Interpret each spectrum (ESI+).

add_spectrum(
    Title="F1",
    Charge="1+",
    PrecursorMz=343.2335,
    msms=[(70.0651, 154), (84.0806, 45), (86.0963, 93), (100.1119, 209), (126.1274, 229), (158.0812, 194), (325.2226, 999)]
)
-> Losses from the precursor: H2O to 325.2226. Candidate ion formulas, none certain: C16H31N4O4+ (score 0.89, explains 80%). Top candidate: [M+H]+ of C16H30N4O4. Assuming C16H31N4O4+: fragment formulas: 325.2226 C16H29N4O3+, 158.0812 C7H12NO3+, 126.1274 C8H16N+, 100.1119 C6H14N+, 86.0963 C5H12N+, 84.0806 C5H10N+, 70.0651 C4H8N+. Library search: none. tR 3.1 min.

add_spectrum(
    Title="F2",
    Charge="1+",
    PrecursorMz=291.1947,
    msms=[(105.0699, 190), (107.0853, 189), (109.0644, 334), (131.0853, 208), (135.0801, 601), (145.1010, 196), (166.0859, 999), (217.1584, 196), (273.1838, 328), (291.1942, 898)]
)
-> Composition C18H27O3+; not identified further. tR 3.0 min.
Peak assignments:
  105.0699 C8H9+
  107.0853 C8H11+
  109.0644 C7H9O+
  131.0853 C10H11+
  135.0801 C9H11O+
  145.1010 C11H13+
  217.1584 C15H21O+ loss of C3H6O2
  273.1838 C18H25O2+ loss of H2O
  291.1942 precursor

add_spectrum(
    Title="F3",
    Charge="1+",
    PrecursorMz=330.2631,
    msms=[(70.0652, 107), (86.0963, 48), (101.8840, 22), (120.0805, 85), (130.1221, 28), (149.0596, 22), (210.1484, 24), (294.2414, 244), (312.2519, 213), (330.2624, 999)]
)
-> Likely formula C18H35NO4 ([M+H]+, ion C18H36NO4+). tR 3.1 min.
Peak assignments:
  70.0652 C4H8N+
  86.0963 C5H12N+
  120.0805 C8H10N+
  130.1221 C7H16NO+
  149.0596 C9H9O2+
  294.2414 C18H32NO2+ loss of 2 H2O
  312.2519 C18H34NO3+ loss of H2O
  330.2624 precursor
Chance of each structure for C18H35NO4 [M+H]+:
  CC1NC(CCCCCCCCCC(O)CC(=O)O)CCC1O (0.06)
  CC(O)C1CCC(CCCCCCCCCC(O)CC(=O)O)N1 (0.04)
  something else (0.90)

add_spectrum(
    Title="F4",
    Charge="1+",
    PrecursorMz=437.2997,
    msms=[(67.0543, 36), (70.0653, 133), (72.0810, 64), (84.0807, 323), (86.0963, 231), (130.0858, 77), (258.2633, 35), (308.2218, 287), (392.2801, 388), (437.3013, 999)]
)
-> Losses from the precursor: CH3NO to 392.2801. Candidate ion formulas, none certain: C24H41N2O5+ (score 0.89, explains 86%). Top candidate: [M+H]+ of C24H40N2O5. Assuming C24H41N2O5+: peaks explained: 392.2801 C23H38NO4+, 308.2218 C18H30NO3+, 130.0858 C6H12NO2+, 86.0963 C5H12N+, 84.0807 C5H10N+, 72.0810 C4H10N+, 70.0653 C4H8N+, 67.0543 C5H7+. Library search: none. tR 3.1 min.

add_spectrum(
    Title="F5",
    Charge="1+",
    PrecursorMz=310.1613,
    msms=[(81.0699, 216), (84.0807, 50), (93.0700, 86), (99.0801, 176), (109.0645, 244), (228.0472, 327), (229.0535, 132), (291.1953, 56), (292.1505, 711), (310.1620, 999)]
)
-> Likely formula C14H25NO5 ([M+Na]+, ion C14H25NNaO5+). This ion alone may not settle the call. tR 3.1 min.
Peak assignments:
  81.0699 C6H9+
  84.0807 C5H10N+
  93.0700 C7H9+
  99.0801 C6H11O+
  109.0645 C7H9O+
  292.1505 C14H23NNaO4+ loss of H2O
  310.1620 precursor

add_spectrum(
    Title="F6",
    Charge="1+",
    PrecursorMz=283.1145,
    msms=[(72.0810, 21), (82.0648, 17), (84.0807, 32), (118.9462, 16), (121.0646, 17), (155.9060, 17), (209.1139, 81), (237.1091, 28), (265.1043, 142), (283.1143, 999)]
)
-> Losses from the precursor: H2O to 265.1043, CH2O2 to 237.1091, C2H2O3 to 209.1139. By mass alone: 121.0646 C8H9O+, 82.0648 C5H8N+, 72.0810 C4H10N+. Formula: undetermined. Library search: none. tR 3.1 min.

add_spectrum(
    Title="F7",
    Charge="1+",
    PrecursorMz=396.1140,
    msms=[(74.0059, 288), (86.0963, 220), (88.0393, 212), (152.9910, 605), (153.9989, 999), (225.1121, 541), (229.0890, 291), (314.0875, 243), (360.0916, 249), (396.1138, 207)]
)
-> Tentative composition C15H26NO7S2+. tR 3.1 min.
Peak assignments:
  74.0059 C2H4NS+
  86.0963 C5H12N+
  88.0393 C3H6NO2+
  225.1121 C12H17O4+
  229.0890 C11H17O3S+
  314.0875 C14H20NO3S2+ loss of CH6O4
  360.0916 C15H22NO5S2+ loss of 2 H2O
  396.1138 precursor
Chance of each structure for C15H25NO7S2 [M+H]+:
  NC(CSSC(CC(=O)CCCCCCCC(=O)O)C(=O)O)C(=O)O (in silico) (0.11)
  something else (0.89)

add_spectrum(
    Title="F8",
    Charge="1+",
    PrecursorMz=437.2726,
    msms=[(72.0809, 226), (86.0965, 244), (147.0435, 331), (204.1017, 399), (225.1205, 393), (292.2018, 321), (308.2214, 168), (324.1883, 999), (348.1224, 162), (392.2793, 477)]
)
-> Likely formula C20H38N4O5 ([M+Na]+, ion C20H38N4NaO5+). Likely class: Polypeptides. This scan alone may not settle the call. tR 3.1 min.
Peak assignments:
  72.0809 C4H10N+
  86.0965 C5H12N+
  147.0435 C9H7O2+
  204.1017 C12H14NO2+
  225.1205 C9H18N2NaO3+
  308.2214 C18H30NO3+
  324.1883 C14H27N3NaO4+

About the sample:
Organism: Mus musculus
Instrument: Q Exactive
Strain: C57BL/6N
Method: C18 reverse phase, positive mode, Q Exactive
Sleep: ad libitum
Treatment: MV
Extract: methanol-water (1:1)
Latitude and longitude as deposited: 42.06 N, 87.67 W
Material: stool
Time: necropsy
Dataset: ONR Primary - Stool
Tags: sleep, GNPS, ONR, Stool, Metabolomics
